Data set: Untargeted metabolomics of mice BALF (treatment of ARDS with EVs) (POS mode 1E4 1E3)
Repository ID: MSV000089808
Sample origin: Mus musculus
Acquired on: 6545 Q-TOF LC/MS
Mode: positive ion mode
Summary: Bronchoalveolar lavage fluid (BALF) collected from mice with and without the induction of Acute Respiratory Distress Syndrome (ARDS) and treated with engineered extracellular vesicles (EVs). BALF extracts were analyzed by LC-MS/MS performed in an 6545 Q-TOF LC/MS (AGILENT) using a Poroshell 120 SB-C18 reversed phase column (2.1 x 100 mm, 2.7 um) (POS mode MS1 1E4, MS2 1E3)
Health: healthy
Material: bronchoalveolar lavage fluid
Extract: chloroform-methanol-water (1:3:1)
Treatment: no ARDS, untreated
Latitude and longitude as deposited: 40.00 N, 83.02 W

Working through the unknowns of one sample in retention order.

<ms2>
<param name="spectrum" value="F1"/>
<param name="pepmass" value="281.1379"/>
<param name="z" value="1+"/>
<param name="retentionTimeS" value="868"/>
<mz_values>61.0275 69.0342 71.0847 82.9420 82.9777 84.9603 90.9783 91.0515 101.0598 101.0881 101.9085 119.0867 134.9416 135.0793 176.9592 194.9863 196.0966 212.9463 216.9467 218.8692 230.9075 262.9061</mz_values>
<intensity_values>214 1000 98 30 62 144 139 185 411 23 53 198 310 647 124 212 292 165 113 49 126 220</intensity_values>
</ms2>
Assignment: Losses from the precursor: C6H10O4 to 135.0793. Formula: undetermined. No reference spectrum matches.

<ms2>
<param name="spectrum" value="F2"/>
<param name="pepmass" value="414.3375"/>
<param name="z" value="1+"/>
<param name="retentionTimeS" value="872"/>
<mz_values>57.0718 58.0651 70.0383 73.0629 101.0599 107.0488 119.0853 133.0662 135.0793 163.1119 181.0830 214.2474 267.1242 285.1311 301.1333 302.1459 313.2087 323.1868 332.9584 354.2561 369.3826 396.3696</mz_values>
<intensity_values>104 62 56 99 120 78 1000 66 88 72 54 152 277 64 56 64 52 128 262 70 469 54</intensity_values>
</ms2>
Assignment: Best ion formula, uncertain: C27H44NO2+. Much of the strong signal is not assigned to this ion.

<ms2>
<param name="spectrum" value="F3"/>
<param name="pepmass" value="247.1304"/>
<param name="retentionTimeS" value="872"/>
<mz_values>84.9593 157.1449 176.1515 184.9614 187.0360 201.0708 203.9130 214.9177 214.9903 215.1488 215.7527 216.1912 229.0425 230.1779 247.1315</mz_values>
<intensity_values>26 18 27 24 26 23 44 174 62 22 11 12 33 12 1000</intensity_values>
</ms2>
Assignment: Best ion formula, uncertain: C13H20NaO3+. This ion alone may not settle the call.

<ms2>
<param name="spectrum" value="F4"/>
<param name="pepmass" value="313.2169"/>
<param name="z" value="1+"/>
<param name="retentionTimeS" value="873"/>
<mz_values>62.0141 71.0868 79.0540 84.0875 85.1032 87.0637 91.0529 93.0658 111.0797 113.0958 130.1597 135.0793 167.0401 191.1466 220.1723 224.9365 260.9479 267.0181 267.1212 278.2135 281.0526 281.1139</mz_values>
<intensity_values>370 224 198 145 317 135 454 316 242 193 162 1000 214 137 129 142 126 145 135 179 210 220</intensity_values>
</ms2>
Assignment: Best ion formula, uncertain: C21H29O2+.

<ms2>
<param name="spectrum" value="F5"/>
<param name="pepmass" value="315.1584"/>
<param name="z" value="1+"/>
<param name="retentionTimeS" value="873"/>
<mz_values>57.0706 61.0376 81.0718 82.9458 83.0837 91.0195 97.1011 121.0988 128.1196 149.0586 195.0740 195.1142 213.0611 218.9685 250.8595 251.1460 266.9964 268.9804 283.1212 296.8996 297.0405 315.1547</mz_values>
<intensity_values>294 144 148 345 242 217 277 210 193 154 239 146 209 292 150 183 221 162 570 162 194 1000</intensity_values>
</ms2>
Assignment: Formula: undetermined. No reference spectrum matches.

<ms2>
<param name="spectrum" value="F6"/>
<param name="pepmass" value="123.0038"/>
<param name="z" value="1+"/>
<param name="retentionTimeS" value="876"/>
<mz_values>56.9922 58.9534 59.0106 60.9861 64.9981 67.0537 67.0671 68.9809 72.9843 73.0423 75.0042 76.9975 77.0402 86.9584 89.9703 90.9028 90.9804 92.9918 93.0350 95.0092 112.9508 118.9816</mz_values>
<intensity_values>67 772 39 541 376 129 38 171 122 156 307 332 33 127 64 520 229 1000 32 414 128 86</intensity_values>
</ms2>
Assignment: Likely inorganic or metal-containing ion. This scan alone may not settle the call. (p = 0.78)

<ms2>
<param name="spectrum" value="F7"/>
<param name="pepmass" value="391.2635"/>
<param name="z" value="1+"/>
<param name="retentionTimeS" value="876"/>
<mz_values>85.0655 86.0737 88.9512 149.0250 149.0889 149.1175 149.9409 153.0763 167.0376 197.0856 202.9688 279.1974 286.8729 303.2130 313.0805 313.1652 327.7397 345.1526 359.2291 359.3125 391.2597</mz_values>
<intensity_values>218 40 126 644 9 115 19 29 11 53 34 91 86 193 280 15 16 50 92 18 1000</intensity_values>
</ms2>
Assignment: Formula: undetermined. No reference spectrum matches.

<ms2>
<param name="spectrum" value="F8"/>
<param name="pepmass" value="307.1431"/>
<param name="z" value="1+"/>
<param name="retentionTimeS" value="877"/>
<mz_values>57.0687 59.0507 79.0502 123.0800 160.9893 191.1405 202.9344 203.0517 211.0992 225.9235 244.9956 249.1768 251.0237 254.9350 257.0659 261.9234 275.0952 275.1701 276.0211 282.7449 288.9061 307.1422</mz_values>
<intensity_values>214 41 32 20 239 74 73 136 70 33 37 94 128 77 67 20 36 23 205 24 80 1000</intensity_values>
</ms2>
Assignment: The ion is C17H20N2NaO2+. This ion alone may not settle the call.

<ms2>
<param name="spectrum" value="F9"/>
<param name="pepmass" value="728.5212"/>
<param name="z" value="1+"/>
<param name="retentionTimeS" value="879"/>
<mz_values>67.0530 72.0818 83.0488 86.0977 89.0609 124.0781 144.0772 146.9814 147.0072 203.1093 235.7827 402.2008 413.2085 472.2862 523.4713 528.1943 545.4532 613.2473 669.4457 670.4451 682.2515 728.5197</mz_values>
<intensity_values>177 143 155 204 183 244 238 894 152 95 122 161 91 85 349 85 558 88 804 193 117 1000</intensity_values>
<ann>"" "C4H10N+" "C5H7O+" "" "" "" "" "C2H5NaO4P+" "" "" "" "C17H34NNaO6P+" "C19H35NaO6P+" "" "" "" "C33H62NaO4+ (C5H14NO4P lost)" "" "C35H67NaO8P+ (C3H9N lost)" "C34H66NNaO8P+ (C4H10 lost)" "" "C38H76NNaO8P+ precursor"</ann>
</ms2>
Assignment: C38H76NNaO8P+; most likely C38H76NO8P as [M+Na]+. No structure assigned. Likely class: Glycerophospholipids. (p = 0.76)

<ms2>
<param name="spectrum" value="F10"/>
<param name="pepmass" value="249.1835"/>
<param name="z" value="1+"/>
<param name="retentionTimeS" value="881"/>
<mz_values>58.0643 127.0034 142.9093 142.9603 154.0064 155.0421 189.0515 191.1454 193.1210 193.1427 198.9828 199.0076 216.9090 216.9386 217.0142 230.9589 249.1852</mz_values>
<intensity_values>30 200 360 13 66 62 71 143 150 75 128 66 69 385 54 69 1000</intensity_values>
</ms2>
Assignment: Losses from the precursor: C4H8 to 193.1210. Formula: undetermined. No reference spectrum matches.

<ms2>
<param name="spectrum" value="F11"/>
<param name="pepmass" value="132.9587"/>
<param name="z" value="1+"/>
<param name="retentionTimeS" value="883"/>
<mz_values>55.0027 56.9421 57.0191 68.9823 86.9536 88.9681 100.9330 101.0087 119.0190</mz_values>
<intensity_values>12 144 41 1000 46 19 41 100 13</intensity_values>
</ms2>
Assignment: Likely inorganic or metal-containing ion. (p = 0.80)

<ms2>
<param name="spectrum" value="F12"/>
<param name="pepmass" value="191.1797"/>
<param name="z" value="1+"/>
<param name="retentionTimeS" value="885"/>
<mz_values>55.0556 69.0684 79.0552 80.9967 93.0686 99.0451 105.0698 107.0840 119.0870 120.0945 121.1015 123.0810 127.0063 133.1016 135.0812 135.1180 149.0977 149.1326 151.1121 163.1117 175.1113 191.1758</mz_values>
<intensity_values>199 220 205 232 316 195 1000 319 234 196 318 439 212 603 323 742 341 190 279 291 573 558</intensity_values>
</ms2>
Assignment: Best ion formula, uncertain: C14H23+.

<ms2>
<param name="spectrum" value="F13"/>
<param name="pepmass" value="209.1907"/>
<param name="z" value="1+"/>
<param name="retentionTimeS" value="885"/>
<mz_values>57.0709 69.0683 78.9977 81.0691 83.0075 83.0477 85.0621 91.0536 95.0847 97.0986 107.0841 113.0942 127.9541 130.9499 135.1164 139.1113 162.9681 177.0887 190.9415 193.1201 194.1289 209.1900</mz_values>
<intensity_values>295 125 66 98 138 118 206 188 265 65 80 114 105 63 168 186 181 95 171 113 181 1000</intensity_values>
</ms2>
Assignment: Best ion formula, uncertain: C14H25O+.

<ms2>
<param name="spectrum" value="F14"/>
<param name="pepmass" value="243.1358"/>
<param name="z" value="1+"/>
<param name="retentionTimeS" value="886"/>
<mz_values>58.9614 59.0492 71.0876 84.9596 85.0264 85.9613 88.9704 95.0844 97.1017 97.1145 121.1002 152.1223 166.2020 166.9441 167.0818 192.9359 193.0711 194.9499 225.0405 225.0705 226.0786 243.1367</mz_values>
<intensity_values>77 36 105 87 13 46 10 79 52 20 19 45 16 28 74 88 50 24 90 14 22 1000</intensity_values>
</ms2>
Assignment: Best ion formula, uncertain: C14H20NaO2+. This ion alone may not settle the call.

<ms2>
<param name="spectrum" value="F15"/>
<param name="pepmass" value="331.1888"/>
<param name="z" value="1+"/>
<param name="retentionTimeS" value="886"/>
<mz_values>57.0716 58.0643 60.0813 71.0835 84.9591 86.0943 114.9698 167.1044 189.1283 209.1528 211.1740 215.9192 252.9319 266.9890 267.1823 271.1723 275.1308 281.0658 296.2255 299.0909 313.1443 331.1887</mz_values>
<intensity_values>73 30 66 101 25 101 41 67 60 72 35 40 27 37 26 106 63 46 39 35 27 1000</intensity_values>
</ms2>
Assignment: The ion is C18H28NaO4+. This ion alone may not settle the call.

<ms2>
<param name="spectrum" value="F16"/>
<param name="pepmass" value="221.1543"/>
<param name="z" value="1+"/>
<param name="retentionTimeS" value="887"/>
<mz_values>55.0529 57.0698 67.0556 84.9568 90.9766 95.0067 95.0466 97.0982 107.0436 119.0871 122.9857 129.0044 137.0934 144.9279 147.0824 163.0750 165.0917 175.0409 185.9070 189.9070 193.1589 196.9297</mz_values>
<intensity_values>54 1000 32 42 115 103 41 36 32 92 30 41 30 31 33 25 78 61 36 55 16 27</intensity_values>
<ann>"" "C4H9+ (C10H12O2 lost)" "" "" "" "" "" "" "" "" "" "" "" "" "" "" "C10H13O2+ (C4H8 lost)" "" "" "" "" ""</ann>
</ms2>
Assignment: The ion is C14H21O2+. This scan alone may not settle the call. (p = 0.95)

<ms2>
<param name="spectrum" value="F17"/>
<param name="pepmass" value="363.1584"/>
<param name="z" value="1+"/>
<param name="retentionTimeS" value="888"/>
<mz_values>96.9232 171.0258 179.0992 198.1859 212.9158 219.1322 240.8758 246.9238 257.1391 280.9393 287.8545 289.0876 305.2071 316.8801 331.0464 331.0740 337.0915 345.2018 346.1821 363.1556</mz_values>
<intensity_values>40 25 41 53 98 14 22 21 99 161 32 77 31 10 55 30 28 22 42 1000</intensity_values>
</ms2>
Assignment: Best ion formula, uncertain: C21H24NaO4+. This ion alone may not settle the call.

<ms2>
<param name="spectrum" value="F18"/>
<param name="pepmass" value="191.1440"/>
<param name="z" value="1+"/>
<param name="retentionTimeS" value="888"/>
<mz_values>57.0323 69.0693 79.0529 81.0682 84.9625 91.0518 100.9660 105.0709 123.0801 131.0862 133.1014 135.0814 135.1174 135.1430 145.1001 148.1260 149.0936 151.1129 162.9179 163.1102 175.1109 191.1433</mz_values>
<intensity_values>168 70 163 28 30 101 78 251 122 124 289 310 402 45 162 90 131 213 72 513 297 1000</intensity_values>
<ann>"" "C5H9+ (C8H10O lost)" "" "" "" "" "" "C8H9+ (C5H10O lost)" "C8H11O+ (C5H8 lost)" "C10H11+ (C3H8O lost)" "C10H13+ (C3H6O lost)" "C9H11O+ (C4H8 lost)" "C10H15+ (C3H4O lost)" "" "" "" "" "C10H15O+ (C3H4 lost)" "" "" "" "C13H19O+ precursor"</ann>
</ms2>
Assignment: Best ion formula, uncertain: C13H19O+. (p = 0.84).
Chance of each structure for C13H18O [M+H]+: 4-[(E)-but-2-enylidene]-3,5,5-trimethylcyclohex-2-en-1-one, CC=CC=C1C(C)=CC(=O)CC1(C)C (0.25); 3-(4-Isopropylphenyl)isobutyraldehyde, CC(C=O)Cc1ccc(C(C)C)cc1 (0.09); C=CC=CC1C(=C)CC(=O)CC1(C)C (0.07); not listed (0.59)

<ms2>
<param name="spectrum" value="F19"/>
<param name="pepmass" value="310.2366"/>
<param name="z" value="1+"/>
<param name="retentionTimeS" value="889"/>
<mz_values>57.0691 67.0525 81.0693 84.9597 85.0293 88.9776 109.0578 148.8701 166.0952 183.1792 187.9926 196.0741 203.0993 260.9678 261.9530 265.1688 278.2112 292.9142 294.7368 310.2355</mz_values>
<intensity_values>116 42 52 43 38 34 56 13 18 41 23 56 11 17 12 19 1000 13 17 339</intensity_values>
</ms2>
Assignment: Best ion formula, uncertain: C16H33NNaO3+. This ion alone may not settle the call.

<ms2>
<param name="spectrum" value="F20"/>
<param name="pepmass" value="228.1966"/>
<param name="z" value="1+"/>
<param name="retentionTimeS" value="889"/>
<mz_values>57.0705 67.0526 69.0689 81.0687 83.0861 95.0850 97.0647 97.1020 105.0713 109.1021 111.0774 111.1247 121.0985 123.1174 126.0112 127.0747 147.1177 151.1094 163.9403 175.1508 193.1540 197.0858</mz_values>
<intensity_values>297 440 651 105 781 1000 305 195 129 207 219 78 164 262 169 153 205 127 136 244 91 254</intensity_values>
<ann>"C4H9+ (C9H17NO2 lost)" "" "" "" "C6H11+ (C7H15NO2 lost)" "C7H11+ (C6H15NO2 lost)" "C6H9O+ (C7H17NO lost)" "C7H13+ (C6H13NO2 lost)" "" "C8H13+ (C5H13NO2 lost)" "" "" "" "C9H15+ (C4H11NO2 lost)" "" "C7H11O2+ (C6H15N lost)" "C11H15+ (C2H11NO2 lost)" "" "" "" "" ""</ann>
</ms2>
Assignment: The ion is C13H26NO2+. This scan alone may not settle the call. (p = 0.98)

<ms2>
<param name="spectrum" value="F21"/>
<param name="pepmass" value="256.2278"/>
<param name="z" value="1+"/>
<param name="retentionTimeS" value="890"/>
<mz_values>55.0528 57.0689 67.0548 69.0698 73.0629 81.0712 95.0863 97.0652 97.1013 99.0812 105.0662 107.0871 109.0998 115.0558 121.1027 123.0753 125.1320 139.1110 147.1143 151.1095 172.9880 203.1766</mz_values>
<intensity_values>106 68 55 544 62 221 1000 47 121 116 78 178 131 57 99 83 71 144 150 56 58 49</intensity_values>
<ann>"" "" "C5H7+ (C10H23NO2 lost)" "C5H9+ (C10H21NO2 lost)" "" "" "C7H11+ (C8H19NO2 lost)" "C6H9O+ (C9H21NO lost)" "C7H13+ (C8H17NO2 lost)" "C6H11O+ (C9H19NO lost)" "" "" "" "" "" "" "C9H17+ (C6H13NO2 lost)" "C9H15O+ (C6H15NO lost)" "" "" "" ""</ann>
</ms2>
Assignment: C15H30NO2+; most likely C15H26O2 as [M+NH4]+. No structure assigned. This scan alone may not settle the call. (p = 0.78)

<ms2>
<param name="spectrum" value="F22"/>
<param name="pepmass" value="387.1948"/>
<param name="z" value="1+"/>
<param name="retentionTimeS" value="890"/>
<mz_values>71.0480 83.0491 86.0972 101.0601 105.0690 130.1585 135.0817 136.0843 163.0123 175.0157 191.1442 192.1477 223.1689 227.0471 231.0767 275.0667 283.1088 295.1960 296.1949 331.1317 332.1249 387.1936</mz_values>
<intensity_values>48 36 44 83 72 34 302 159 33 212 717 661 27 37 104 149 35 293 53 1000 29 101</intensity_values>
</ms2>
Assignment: Losses from the precursor: C4H8 to 331.1317. Formula: undetermined. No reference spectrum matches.
